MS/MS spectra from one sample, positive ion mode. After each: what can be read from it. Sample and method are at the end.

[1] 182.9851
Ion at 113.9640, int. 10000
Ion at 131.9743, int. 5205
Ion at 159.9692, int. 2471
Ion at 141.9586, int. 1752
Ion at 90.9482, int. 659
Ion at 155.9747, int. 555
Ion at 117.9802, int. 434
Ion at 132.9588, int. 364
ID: Reads as inorganic or metal-containing ion. Observed at 99 s.

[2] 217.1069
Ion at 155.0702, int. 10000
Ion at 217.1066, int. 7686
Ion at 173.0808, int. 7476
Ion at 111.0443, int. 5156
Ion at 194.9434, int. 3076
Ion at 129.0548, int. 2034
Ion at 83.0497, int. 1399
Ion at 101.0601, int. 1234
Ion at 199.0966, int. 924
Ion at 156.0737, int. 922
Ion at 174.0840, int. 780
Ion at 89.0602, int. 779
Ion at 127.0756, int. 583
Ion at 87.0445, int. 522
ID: Tentative composition C10H17O5+. Observed at 84 s.
Peak formulas, by exact mass: m/z 217.1066 C10H17O5+ (precursor); m/z 199.0966 C10H15O4+ (loss of H2O); m/z 129.0548 C6H9O3+ (loss of C4H8O2); m/z 127.0756 C7H11O2+ (loss of C3H6O3); m/z 111.0443 C6H7O2+; m/z 101.0601 C5H9O2+; m/z 89.0602 C4H9O2+; m/z 87.0445 C4H7O2+; m/z 83.0497 C5H7O+

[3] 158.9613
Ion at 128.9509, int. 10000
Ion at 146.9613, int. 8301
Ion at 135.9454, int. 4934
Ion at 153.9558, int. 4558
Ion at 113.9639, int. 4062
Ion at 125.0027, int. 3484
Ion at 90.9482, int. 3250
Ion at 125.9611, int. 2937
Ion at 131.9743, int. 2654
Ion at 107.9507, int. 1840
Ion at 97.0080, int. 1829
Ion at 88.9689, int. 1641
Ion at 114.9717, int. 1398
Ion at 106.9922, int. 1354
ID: Reads as inorganic or metal-containing ion. Observed at 96 s.

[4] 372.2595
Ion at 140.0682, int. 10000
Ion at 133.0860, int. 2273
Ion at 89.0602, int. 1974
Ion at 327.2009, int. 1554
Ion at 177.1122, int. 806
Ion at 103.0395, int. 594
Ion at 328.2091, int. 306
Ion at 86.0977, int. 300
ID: Ion formula C16H38NO8+; adduct and structure open. This scan alone may not settle the call. Some main peaks are unassigned, so the spectrum may be mixed. Observed at 110 s.

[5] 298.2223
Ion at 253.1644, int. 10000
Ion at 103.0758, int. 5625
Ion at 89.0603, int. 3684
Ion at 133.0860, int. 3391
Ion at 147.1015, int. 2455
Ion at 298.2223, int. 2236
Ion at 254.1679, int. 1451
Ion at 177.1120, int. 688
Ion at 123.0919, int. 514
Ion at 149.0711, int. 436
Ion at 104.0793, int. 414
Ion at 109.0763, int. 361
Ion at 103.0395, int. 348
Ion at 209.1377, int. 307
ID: Tentative composition C13H32NO6+. Observed at 107 s.
Peak formulas, by exact mass: m/z 298.2223 C13H32NO6+ (precursor); m/z 253.1644 C11H25O6+ (loss of C2H7N); m/z 147.1015 C7H15O3+; m/z 103.0758 C5H11O2+; m/z 89.0603 C4H9O2+

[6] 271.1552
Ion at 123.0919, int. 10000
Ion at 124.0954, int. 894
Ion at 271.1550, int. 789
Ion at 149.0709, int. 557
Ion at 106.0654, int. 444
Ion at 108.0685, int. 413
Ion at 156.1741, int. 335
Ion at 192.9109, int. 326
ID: Tentative composition C15H19N4O+. Observed at 89 s.
Structure candidates for C15H18N4O [M+H]+, most likely first: 1,3-bis(5-amino-2-methylphenyl)urea, Cc1ccc(N)cc1NC(=O)Nc1cc(N)ccc1C (0.23); 1,3-bis(3-amino-4-methylphenyl)urea, Cc1ccc(NC(=O)Nc2ccc(C)c(N)c2)cc1N (0.07); something else (0.70)
Peak formulas, by exact mass: m/z 271.1550 C15H19N4O+ (precursor); m/z 149.0709 C8H9N2O+; m/z 123.0919 C7H11N2+; m/z 106.0654 C7H8N+

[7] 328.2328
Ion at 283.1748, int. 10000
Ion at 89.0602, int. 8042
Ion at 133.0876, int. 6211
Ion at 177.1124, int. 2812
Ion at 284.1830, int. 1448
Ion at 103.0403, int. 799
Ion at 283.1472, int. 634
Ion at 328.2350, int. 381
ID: [M+NH4]+ of C14H30O7; best candidate, uncertain: CCOCCOCCOCCOCCOCCOCCO. Class: Organooxygen compounds. Observed at 94 s.
Structure candidates for C14H30O7 [M+NH4]+, most likely first: CCOCCOCCOCCOCCOCCOCCO (0.62); something else (0.38)
Peak formulas, by exact mass: m/z 328.2350 C14H34NO7+ (precursor); m/z 283.1748 C12H27O7+ (loss of C2H7N); m/z 177.1124 C8H17O4+; m/z 103.0403 C4H7O3+; m/z 89.0602 C4H9O2+

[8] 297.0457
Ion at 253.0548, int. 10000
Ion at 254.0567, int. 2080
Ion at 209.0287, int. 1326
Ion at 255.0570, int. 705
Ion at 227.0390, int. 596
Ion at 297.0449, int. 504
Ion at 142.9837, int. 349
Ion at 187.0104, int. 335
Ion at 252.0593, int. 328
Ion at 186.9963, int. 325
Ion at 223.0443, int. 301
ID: Candidate ion formulas, none certain: C12H14N2O3PS+ 0.50. Top candidate: [M+H]+ of C12H13N2O3PS. Precursor loses CO2 to 253.0548. Observed at 113 s.

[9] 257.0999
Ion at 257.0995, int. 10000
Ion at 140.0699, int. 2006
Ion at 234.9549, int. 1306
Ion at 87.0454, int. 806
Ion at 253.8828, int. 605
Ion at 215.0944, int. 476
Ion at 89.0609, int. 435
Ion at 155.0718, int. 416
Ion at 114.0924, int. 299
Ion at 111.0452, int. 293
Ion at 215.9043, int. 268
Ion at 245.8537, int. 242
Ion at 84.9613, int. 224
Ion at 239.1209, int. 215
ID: Ion formula C10H18NaO6+; adduct and structure open. Another ion of the same compound would help confirm this. Observed at 96 s.

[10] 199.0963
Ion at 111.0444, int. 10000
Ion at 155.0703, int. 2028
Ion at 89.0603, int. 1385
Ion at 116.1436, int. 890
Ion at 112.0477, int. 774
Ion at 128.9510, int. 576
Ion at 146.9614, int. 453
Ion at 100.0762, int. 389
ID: Ion formula C10H15O4+; adduct and structure open. This scan alone may not settle the call. Observed at 110 s.
Peak formulas, by exact mass: m/z 111.0444 C6H7O2+ (loss of C4H8O2); m/z 89.0603 C4H9O2+

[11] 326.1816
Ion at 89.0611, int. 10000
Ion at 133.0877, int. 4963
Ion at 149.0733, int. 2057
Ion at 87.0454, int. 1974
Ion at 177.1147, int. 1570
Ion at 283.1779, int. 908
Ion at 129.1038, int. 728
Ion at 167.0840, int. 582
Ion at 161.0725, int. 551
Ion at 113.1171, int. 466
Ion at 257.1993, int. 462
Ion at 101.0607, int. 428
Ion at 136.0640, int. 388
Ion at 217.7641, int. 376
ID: C13H28NO8+; most likely C13H27NO8 as [M+H]+. No structure assigned. Observed at 104 s.
Structure candidates for C13H27NO8 [M+H]+, most likely first: NC(=O)OCCOCCOCCOCCOCCOCCO (0.47); something else (0.53)
Peak formulas, by exact mass: m/z 283.1779 C12H27O7+ (loss of HNCO); m/z 101.0607 C5H9O2+; m/z 89.0611 C4H9O2+; m/z 87.0454 C4H7O2+

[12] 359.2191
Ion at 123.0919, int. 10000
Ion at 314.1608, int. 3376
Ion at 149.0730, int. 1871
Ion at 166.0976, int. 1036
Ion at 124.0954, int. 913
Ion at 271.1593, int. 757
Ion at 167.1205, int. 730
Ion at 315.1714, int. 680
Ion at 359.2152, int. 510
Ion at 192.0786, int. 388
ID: Tentative composition C18H27N6O2+. Observed at 99 s.
Peak formulas, by exact mass: m/z 314.1608 C16H20N5O2+ (loss of C2H7N); m/z 271.1593 C15H19N4O+ (loss of C3H8N2O); m/z 166.0976 C8H12N3O+; m/z 149.0730 C8H9N2O+; m/z 123.0919 C7H11N2+

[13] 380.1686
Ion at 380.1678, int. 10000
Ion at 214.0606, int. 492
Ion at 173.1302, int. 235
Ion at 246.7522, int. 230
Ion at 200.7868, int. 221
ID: C18H23N5NaO3+; most likely C18H23N5O3 as [M+Na]+. No structure assigned. Another ion of the same compound would help confirm this. Observed at 105 s.

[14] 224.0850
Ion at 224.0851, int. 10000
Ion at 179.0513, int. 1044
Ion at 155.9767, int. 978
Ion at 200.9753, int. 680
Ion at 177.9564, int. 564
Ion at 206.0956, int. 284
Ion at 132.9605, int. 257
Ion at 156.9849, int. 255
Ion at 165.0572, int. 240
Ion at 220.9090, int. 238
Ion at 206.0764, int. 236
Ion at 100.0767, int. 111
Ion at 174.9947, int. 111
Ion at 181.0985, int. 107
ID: Precursor loses H2O to 206.0764. Observed at 92 s.

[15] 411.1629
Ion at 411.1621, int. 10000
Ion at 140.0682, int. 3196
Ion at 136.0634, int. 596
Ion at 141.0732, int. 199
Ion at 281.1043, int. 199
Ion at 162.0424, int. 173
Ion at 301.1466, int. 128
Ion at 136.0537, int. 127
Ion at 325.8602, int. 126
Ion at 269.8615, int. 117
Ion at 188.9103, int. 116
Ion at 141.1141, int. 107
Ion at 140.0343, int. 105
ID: Ion formula C18H28NaO9+; adduct and structure open. Another ion of the same compound would help confirm this. Observed at 93 s.

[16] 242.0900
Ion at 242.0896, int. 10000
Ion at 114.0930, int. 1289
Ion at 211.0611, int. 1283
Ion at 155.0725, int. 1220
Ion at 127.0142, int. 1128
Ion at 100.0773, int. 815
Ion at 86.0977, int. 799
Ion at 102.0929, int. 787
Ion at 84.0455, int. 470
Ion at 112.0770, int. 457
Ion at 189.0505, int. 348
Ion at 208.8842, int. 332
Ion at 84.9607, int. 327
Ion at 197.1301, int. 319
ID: Ion formula C11H13N3NaO2+; adduct and structure open. Another ion of the same compound would help confirm this. Observed at 107 s.

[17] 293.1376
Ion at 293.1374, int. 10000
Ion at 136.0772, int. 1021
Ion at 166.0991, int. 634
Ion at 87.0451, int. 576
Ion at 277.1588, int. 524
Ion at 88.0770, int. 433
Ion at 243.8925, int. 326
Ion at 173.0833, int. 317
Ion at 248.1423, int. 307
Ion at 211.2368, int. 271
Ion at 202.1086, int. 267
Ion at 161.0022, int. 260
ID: Tentative composition C15H18N4NaO+. Another ion of the same compound would help confirm this. Observed at 97 s.
Peak formulas, by exact mass: m/z 293.1374 C15H18N4NaO+ (precursor); m/z 166.0991 C8H12N3O+; m/z 136.0772 C8H10NO+; m/z 88.0770 C4H10NO+

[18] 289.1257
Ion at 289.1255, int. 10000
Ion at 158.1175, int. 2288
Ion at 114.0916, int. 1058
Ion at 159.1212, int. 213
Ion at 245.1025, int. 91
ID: Ion formula C11H22NaO7+; adduct and structure open. Another ion of the same compound would help confirm this. Observed at 104 s.

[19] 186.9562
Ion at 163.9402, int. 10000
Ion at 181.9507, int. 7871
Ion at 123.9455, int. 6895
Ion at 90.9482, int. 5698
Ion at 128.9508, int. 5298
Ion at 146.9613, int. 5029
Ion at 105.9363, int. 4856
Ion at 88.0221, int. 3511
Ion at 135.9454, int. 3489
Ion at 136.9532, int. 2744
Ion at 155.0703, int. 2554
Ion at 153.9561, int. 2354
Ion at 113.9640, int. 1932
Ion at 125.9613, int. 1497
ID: Reads as inorganic or metal-containing ion. Observed at 96 s.

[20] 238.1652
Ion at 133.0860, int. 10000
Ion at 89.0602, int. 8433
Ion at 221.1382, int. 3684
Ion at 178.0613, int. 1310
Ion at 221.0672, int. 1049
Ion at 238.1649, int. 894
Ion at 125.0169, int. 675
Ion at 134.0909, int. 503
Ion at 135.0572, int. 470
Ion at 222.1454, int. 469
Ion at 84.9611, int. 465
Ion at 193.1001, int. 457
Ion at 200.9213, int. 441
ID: [M+NH4]+ of C10H20O5; best candidate, uncertain: 15-Crown-5, C1COCCOCCOCCOCCO1. Class: Organooxygen compounds. Observed at 95 s.
Structure candidates, most likely first: 15-Crown-5, C1COCCOCCOCCOCCO1 as [M+NH4]+ (0.59); 2-[2-[2-[2-(2-aminoethoxy)ethoxy]ethoxy]ethoxy]ethanol, NCCOCCOCCOCCOCCO as [M+H]+ (0.05); something else (0.36)
Peak formulas, by exact mass: m/z 238.1649 C10H24NO5+ (precursor); m/z 221.1382 C10H21O5+ (loss of NH3); m/z 89.0602 C4H9O2+

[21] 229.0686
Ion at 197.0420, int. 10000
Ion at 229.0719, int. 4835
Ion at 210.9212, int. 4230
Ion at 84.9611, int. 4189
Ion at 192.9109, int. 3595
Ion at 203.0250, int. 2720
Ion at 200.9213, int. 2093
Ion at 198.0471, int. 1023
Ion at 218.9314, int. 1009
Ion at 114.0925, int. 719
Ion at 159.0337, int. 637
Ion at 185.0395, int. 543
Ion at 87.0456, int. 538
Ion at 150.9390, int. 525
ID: Precursor loses CH4O to 197.0420. Fragments with one fitting formula: 87.0456 C4H7O2+. Observed at 89 s.

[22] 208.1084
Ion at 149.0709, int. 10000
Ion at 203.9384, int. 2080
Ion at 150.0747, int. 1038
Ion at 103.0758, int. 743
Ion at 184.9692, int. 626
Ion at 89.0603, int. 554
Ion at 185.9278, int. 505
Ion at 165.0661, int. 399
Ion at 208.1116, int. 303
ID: C10H14N3O2+; most likely C10H13N3O2 as [M+H]+. No structure assigned. Observed at 98 s.
Peak formulas, by exact mass: m/z 149.0709 C8H9N2O+ (loss of C2H5NO); m/z 103.0758 C5H11O2+

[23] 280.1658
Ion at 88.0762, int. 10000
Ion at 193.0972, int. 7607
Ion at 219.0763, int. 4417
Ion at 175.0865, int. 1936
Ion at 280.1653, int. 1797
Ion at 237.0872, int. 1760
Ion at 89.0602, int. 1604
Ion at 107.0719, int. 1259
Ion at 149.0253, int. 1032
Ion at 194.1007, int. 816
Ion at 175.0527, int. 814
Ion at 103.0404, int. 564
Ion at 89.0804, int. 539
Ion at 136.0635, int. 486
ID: Tentative composition C14H22N3O3+. Observed at 108 s.
Peak formulas, by exact mass: m/z 280.1653 C14H22N3O3+ (precursor); m/z 193.0972 C10H13N2O2+ (loss of C4H9NO); m/z 175.0865 C10H11N2O+; m/z 149.0253 C8H5O3+; m/z 107.0719 C4H11O3+; m/z 103.0404 C4H7O3+; m/z 88.0762 C4H10NO+

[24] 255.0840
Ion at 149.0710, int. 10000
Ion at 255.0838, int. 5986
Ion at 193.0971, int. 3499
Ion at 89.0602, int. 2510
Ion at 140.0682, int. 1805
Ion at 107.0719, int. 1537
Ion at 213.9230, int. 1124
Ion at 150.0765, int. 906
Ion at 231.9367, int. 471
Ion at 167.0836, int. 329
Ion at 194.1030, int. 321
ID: Tentative composition C10H16NaO6+. Another ion of the same compound would help confirm this. Some main peaks are unassigned, so the spectrum may be mixed. Observed at 87 s.

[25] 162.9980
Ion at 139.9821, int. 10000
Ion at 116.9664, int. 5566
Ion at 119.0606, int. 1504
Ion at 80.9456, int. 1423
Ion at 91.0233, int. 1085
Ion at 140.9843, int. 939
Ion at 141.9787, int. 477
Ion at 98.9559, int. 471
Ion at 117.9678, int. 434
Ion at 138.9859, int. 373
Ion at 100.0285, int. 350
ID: Reads as inorganic or metal-containing ion. Observed at 110 s.

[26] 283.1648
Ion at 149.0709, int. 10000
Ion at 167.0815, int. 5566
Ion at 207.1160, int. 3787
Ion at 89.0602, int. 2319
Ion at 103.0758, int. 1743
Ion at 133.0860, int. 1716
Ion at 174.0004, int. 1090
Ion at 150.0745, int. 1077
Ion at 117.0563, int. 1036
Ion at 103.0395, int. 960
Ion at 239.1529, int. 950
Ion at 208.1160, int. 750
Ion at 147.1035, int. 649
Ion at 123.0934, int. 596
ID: Tentative composition C14H23N2O4+. Observed at 109 s.
Peak formulas, by exact mass: m/z 167.0815 C8H11N2O2+; m/z 149.0709 C8H9N2O+; m/z 147.1035 C7H15O3+; m/z 123.0934 C7H11N2+; m/z 117.0563 C5H9O3+; m/z 103.0758 C5H11O2+; m/z 103.0395 C4H7O3+

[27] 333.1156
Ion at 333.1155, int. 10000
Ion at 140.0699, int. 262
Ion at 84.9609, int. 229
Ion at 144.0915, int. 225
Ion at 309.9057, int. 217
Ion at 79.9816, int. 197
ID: Tentative composition C12H22NaO9+. This scan alone may not settle the call. Observed at 89 s.

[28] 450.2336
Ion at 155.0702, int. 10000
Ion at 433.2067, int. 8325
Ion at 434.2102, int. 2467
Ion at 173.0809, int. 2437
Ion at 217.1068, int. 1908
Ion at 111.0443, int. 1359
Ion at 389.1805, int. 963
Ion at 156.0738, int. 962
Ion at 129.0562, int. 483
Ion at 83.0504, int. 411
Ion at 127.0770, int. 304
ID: [M+NH4]+ of C20H32O10, probably 1,4,7,14,17,20-hexaoxacyclohexacosane-8,13,21,26-tetrone, O=C1CCCCC(=O)OCCOCCOC(=O)CCCCC(=O)OCCOCCO1. Class: Carboxylic acids and derivatives. Observed at 95 s.
Structure candidates for C20H32O10 [M+NH4]+, most likely first: 1,4,7,14,17,20-hexaoxacyclohexacosane-8,13,21,26-tetrone, O=C1CCCCC(=O)OCCOCCOC(=O)CCCCC(=O)OCCOCCO1 (0.74); something else (0.26)
Peak formulas, by exact mass: m/z 433.2067 C20H33O10+ (loss of NH3); m/z 389.1805 C18H29O9+ (loss of C2H7NO); m/z 217.1068 C10H17O5+; m/z 129.0562 C6H9O3+; m/z 111.0443 C6H7O2+; m/z 83.0504 C5H7O+

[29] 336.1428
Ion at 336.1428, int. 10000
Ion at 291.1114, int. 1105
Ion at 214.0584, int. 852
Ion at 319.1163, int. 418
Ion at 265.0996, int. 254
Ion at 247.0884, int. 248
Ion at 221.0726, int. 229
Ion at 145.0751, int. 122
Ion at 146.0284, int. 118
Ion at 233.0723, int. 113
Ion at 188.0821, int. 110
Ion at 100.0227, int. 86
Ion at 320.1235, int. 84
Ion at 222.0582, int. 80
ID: Tentative composition C16H19N5NaO2+. This scan alone may not settle the call. Observed at 109 s.
Peak formulas, by exact mass: m/z 336.1428 C16H19N5NaO2+ (precursor); m/z 319.1163 C16H16N4NaO2+ (loss of NH3); m/z 233.0723 C15H9N2O+; m/z 222.0582 C14H8NO2+; m/z 221.0726 C14H9N2O+; m/z 214.0584 C9H9N3NaO2+

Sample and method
Organism: Homo sapiens
Acquired on: Q Exactive
Study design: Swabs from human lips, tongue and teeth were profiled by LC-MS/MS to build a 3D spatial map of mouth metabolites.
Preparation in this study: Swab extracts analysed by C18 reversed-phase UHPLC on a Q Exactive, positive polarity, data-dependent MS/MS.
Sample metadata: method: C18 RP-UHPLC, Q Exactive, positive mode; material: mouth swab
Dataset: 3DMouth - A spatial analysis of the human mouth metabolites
